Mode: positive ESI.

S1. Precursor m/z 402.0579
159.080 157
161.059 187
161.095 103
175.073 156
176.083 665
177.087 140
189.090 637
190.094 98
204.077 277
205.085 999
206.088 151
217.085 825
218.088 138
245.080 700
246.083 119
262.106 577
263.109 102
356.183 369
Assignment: Tentative formulas, best first: C18H16N3O4S2+ (score 0.11, explains 91%). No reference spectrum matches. RT = 4.6 min

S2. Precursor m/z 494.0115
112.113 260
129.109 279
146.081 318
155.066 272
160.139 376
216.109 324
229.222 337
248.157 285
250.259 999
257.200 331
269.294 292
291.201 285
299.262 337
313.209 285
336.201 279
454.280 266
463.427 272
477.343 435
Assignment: Small ions: 146.081 C6H12NO3+, 112.113 C7H14N+. No formula scored well. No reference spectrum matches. RT = 4.8 min

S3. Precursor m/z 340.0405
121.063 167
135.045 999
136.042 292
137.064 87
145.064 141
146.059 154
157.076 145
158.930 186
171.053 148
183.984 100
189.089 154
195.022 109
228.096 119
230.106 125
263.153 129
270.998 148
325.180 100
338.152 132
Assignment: Tentative formulas, best first: C13H14N3O4S2+ (score 0.18, explains 78%). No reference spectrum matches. RT = 5.2 min

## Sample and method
MS platform: maXis
Study design: Spectral library of NIH Natural Product Library compounds, each acquired as a single pure compound at 10 µM in methanol by LC-MS/MS. There is no biological comparison; the runs serve as reference spectra.
This injection: method: Bruker maXis qTOF, positive ESI, C18 reversed phase LC-MS/MS; run type: standard; material: natural product library compound MLS001049111
Study: NIH Natural Products Library
